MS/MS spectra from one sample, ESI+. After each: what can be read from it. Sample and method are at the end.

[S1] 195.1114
m/z 53.0373 intensidad 1033 <C4H5+> | m/z 54.0297 intensidad 256 | m/z 55.0394 intensidad 501 | m/z 55.9323 intensidad 213 | m/z 56.0483 intensidad 591 <C3H6N+> | m/z 58.0647 intensidad 300 | m/z 67.0529 intensidad 420 <C5H7+> | m/z 68.0228 intensidad 215 | m/z 68.0480 intensidad 3755 <C4H6N+> | m/z 69.0566 intensidad 238 | m/z 70.0639 intensidad 10000 <C4H8N+> | m/z 71.0673 intensidad 845 | m/z 72.9335 intensidad 206 | m/z 76.0166 intensidad 301 | m/z 80.0476 intensidad 576 <C5H6N+> | m/z 84.0417 intensidad 231 | m/z 89.0349 intensidad 453 <C2H5N2O2+> | m/z 94.0598 intensidad 380 | m/z 97.0715 intensidad 268 | m/z 98.0580 intensidad 570 | m/z 108.0783 intensidad 221 | m/z 153.0564 intensidad 215 | m/z 166.0612 intensidad 221 | m/z 178.0439 intensidad 254
Likely O=C1C2CCCN2C(=O)C2CCCN12 or a close isomer (C10H14N2O2, [M+H]+). RT 50 s.
Chance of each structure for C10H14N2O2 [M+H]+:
O=C1C2CCCN2C(=O)C2CCCN12, p=72%
C=CCC1NC(=O)C2CCCN2C1=O, p=5%
not listed, p=23%

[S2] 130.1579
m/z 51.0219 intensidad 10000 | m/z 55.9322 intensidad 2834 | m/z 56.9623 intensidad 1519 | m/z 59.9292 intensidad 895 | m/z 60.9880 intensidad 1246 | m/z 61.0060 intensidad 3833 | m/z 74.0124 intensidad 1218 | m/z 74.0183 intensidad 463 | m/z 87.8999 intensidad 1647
Ion formula probably C8H20N+. RT 49 s.

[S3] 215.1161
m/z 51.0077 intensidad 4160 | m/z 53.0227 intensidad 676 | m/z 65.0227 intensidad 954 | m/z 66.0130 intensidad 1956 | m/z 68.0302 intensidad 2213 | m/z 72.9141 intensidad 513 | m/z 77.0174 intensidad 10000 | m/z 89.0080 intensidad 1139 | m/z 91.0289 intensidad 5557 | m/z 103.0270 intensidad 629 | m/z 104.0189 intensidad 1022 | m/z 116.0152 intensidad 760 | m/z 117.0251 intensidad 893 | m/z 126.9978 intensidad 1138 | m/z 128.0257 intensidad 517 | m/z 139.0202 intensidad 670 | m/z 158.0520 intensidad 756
Ion formula probably C13H15N2O+. This scan alone may not settle the call. Much of the strong signal is not assigned to this ion. RT 61 s.

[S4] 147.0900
m/z 50.0132 intensidad 1572 | m/z 51.0216 intensidad 10000 <C4H3+> | m/z 52.0287 intensidad 554 | m/z 53.0284 intensidad 545 | m/z 53.0408 intensidad 664 | m/z 54.0323 intensidad 332 | m/z 55.9340 intensidad 1309 | m/z 56.9629 intensidad 558 | m/z 63.0201 intensidad 681 | m/z 64.0145 intensidad 375 | m/z 65.0391 intensidad 667 <C5H5+> | m/z 74.0154 intensidad 423 | m/z 76.0157 intensidad 1407 | m/z 77.0377 intensidad 3701 <C6H5+> | m/z 78.0401 intensidad 1110 | m/z 79.0301 intensidad 515 <C4H3N2+> | m/z 89.0333 intensidad 1006 | m/z 91.0563 intensidad 216 | m/z 118.0561 intensidad 759 | m/z 131.0542 intensidad 1038
Likely formula C9H10N2 ([M+H]+, ion C9H11N2+). This scan alone may not settle the call. RT 55 s.
Chance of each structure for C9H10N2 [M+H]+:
Dimethylbenzimidazole, Cc1cc2nc[nH]c2cc1C, p=32%
1,3-Dimethylpyrrolo[1,2-a]pyrazine, Cc1cn2cccc2c(C)n1, p=4%
3,4-Dimethylpyrrolo[1,2-a]pyrazine, Cc1ncc2cccn2c1C, p=3%
not listed, p=61%

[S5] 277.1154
m/z 56.9373 intensidad 566 | m/z 56.9638 intensidad 531 | m/z 58.0634 intensidad 1599 <C3H8N+> | m/z 63.0204 intensidad 2920 | m/z 65.0375 intensidad 6514 <C5H5+> | m/z 67.0391 intensidad 669 | m/z 68.0480 intensidad 10000 <C4H6N+> | m/z 70.0609 intensidad 1750 | m/z 71.0358 intensidad 872 | m/z 75.0271 intensidad 874 | m/z 77.0383 intensidad 9302 <C6H5+> | m/z 78.0395 intensidad 1724 | m/z 79.0534 intensidad 907 <C6H7+> | m/z 83.0573 intensidad 1142 | m/z 86.0593 intensidad 2546 <C4H8NO+> | m/z 87.0641 intensidad 1093 | m/z 91.0541 intensidad 3638 <C7H7+> | m/z 92.0528 intensidad 999 | m/z 94.0297 intensidad 467 <C5H4NO+> | m/z 97.0388 intensidad 577 <C4H5N2O+> | m/z 103.0534 intensidad 1326 <C8H7+> | m/z 107.0475 intensidad 7305 <C7H7O+> | m/z 117.0527 intensidad 500 <C5H9O3+> | m/z 117.9201 intensidad 831 | m/z 120.9484 intensidad 992 | m/z 128.0588 intensidad 461 | m/z 145.0824 intensidad 397 | m/z 179.0582 intensidad 402 <C12H7N2+>
[M+H]+ of C14H16N2O4; a weak lead is cyclo(3-Hydroxy-Pro-Tyr), O=C1NC(Cc2ccc(O)cc2)C(=O)N2CC(O)CC12 or something close to it. Likely class: Carboxylic acids and derivatives. RT 44 s.
Chance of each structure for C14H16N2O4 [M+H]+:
cyclo(3-Hydroxy-Pro-Tyr), O=C1NC(Cc2ccc(O)cc2)C(=O)N2CC(O)CC12, p=59%
not listed, p=41%

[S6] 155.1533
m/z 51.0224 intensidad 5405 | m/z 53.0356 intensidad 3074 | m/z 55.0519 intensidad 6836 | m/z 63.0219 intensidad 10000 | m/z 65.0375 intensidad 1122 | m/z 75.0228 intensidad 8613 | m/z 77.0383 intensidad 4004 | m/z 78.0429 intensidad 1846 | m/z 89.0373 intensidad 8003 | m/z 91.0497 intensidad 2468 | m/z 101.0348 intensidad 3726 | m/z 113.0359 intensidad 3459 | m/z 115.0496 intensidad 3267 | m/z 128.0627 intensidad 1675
Ion formula C9H19N2+; adduct and structure open. This scan alone may not settle the call. Much of the strong signal is not assigned to this ion. RT 55 s.

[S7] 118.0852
m/z 55.9346 intensidad 1896 | m/z 56.0481 intensidad 692 <C3H6N+> | m/z 56.7187 intensidad 1028 | m/z 57.6361 intensidad 1359 | m/z 58.0636 intensidad 10000 <C3H8N+>
Ion formula C5H12NO2+; adduct and structure open. RT 46 s.

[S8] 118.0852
m/z 51.8504 intensidad 421 | m/z 55.9335 intensidad 2527 | m/z 58.0642 intensidad 10000 <C3H8N+> | m/z 62.9830 intensidad 2742
Ion formula C5H12NO2+; adduct and structure open. RT 44 s.

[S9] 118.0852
m/z 55.9378 intensidad 1494 | m/z 58.0644 intensidad 10000 <C3H8N+> | m/z 59.7772 intensidad 303 | m/z 63.9291 intensidad 1427
Ion formula C5H12NO2+; adduct and structure open. Likely class: Carboxylic acids and derivatives. RT 36 s.

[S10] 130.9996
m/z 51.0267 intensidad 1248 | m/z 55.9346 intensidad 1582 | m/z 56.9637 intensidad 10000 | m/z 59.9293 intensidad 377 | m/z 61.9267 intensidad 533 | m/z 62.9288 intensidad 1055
Likely inorganic or metal-containing ion. RT 25 s.

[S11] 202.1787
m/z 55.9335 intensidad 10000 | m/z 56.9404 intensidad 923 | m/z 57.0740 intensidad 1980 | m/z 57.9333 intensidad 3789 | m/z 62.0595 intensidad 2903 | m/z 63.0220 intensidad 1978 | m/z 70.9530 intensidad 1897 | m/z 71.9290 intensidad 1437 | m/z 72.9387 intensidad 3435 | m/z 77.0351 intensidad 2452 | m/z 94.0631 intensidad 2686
Ion formula probably C11H24NO2+. This scan alone may not settle the call. Much of the strong signal is not assigned to this ion. RT 30 s.

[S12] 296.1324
m/z 53.0116 intensidad 1531 <C2HN2+> | m/z 55.0180 intensidad 1818 <C3H3O+> | m/z 56.0484 intensidad 1178 <C3H6N+> | m/z 56.9618 intensidad 1313 | m/z 57.0340 intensidad 3916 <C3H5O+> | m/z 64.9276 intensidad 1460 | m/z 65.9233 intensidad 1321 | m/z 67.0284 intensidad 1288 <C3H3N2+> | m/z 69.0424 intensidad 3589 | m/z 71.0101 intensidad 1505 | m/z 71.0600 intensidad 4900 <C3H7N2+> | m/z 77.0352 intensidad 2369 | m/z 83.0552 intensidad 1643 | m/z 84.0814 intensidad 1266 <C5H10N+> | m/z 84.9539 intensidad 1281 | m/z 85.0294 intensidad 3025 <C4H5O2+> | m/z 93.0326 intensidad 6631 <C6H5O+> | m/z 94.0361 intensidad 1138 | m/z 104.0432 intensidad 1245 | m/z 108.0561 intensidad 2039 <C5H6N3+> | m/z 119.0288 intensidad 2181 | m/z 120.0430 intensidad 10000 <C7H6NO+> | m/z 121.0556 intensidad 1964 | m/z 122.0579 intensidad 1941 | m/z 123.0655 intensidad 2441 | m/z 159.0705 intensidad 1487 | m/z 164.0931 intensidad 1377 <C7H10N5+ (*n1cnc2c(N(C)C)ncnc21)> | m/z 176.0951 intensidad 1083
[M+H]+ of C12H17N5O4, probably N6,N6-Dimethyladenosine, CN(C)c1ncnc2c1ncn2C1OC(CO)C(O)C1O. This scan alone may not settle the call. RT 42 s.
Chance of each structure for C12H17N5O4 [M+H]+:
N6,N6-Dimethyladenosine, CN(C)c1ncnc2c1ncn2C1OC(CO)C(O)C1O, p=71%
not listed, p=29%

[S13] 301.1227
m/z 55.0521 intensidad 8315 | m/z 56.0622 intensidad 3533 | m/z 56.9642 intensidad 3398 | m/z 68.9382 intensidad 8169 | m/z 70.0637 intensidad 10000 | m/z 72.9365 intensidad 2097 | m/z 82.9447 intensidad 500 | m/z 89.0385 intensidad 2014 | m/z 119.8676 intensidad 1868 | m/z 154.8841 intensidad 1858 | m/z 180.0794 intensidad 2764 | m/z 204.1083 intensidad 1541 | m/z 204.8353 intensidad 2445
Fragments with one fitting formula: 89.0385 C7H5+, 70.0637 C4H8N+. Commonly read as 70.0637 (proline immonium), though other structures fit. RT 47 s.

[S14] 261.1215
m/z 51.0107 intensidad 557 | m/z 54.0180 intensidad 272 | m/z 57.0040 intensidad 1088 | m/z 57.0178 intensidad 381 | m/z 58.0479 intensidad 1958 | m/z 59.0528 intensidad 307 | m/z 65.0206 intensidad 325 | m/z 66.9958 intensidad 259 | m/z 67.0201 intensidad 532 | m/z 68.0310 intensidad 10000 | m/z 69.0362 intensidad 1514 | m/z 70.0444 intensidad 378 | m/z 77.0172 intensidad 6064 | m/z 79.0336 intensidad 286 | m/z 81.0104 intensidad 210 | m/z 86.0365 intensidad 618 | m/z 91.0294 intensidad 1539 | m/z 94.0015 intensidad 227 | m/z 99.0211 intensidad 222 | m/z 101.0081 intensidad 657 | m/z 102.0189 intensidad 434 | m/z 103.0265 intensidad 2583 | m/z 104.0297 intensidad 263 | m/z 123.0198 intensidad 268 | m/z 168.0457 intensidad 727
Ion formula C14H17N2O3+; adduct and structure open. This scan alone may not settle the call. Much of the strong signal is not assigned to this ion. RT 59 s.

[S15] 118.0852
m/z 50.0129 intensidad 1588 | m/z 51.0217 intensidad 10000 <C4H3+> | m/z 58.0652 intensidad 7651 <C3H8N+> | m/z 59.0674 intensidad 1154 | m/z 60.9890 intensidad 1549 | m/z 62.0113 intensidad 1555 | m/z 63.0233 intensidad 1991 | m/z 64.0286 intensidad 710 | m/z 73.0075 intensidad 691 | m/z 74.0148 intensidad 2039 | m/z 79.0390 intensidad 703
Ion formula C5H12NO2+; adduct and structure open. This scan alone may not settle the call. RT 61 s.

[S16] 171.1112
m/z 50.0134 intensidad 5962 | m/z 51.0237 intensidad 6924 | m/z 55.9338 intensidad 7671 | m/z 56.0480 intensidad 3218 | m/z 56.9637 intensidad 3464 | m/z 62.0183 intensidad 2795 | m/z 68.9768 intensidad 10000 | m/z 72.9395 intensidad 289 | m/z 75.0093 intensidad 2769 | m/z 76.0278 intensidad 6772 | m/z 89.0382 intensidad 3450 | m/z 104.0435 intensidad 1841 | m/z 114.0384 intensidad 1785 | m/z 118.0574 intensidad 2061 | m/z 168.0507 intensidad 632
Ion formula probably C8H15N2O2+. This scan alone may not settle the call. Much of the strong signal is not assigned to this ion. RT 50 s.

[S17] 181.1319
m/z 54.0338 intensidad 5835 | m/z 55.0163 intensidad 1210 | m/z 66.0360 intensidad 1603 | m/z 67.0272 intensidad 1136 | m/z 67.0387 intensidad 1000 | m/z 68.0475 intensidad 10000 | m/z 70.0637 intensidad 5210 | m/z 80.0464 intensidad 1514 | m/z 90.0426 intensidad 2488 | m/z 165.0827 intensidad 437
Ion formula C10H17N2O+; adduct and structure open. This scan alone may not settle the call. Much of the strong signal is not assigned to this ion. RT 57 s.

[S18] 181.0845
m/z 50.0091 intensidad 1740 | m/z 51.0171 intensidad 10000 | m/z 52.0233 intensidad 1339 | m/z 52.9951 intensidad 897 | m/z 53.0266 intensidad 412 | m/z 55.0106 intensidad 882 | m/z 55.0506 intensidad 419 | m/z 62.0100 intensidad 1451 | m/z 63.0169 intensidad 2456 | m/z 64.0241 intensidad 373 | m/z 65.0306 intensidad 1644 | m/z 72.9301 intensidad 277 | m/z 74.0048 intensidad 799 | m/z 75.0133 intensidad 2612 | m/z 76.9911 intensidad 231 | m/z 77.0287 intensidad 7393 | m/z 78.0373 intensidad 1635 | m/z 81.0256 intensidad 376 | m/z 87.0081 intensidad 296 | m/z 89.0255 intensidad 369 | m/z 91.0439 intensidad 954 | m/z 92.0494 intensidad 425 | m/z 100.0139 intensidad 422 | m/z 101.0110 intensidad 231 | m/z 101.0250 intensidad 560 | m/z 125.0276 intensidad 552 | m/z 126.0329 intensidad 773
Ion formula probably C10H13O3+. Much of the strong signal is not assigned to this ion. RT 62 s.

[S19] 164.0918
m/z 52.0164 intensidad 1558 <C3H2N+> | m/z 53.0119 intensidad 3074 <C2HN2+> | m/z 53.0226 intensidad 2302 | m/z 54.0198 intensidad 1782 | m/z 55.0261 intensidad 2386 | m/z 65.0111 intensidad 3318 | m/z 66.0215 intensidad 10000 | m/z 67.0282 intensidad 2285 <C3H3N2+> | m/z 68.0342 intensidad 1007 | m/z 69.0447 intensidad 991 <C3H5N2+> | m/z 77.0082 intensidad 1193 | m/z 79.0292 intensidad 865 <C4H3N2+> | m/z 80.0220 intensidad 345 | m/z 83.0633 intensidad 521 | m/z 92.0236 intensidad 1220 <C4H2N3+> | m/z 93.0298 intensidad 1787 | m/z 94.0395 intensidad 1171 <C4H4N3+> | m/z 117.0525 intensidad 2942 | m/z 120.0464 intensidad 1107 | m/z 122.0555 intensidad 1814
Tentatively 6-dimethylaminopurine, CN(C)c1ncnc2nc[nH]c12 (C7H9N5, [M+H]+). This scan alone may not settle the call. RT 32 s.
Chance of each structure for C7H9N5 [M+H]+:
6-dimethylaminopurine, CN(C)c1ncnc2nc[nH]c12, p=67%
N,N-dimethylpurin-4-amine, CN(C)C12N=CN=CC1=NC=N2, p=3%
not listed, p=30%

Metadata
Organism: Antarctic bacteria
Acquired on: Agilent QTOF
Run details: treatment: lipopolysaccharide (LPS); medium: CGA
Dataset: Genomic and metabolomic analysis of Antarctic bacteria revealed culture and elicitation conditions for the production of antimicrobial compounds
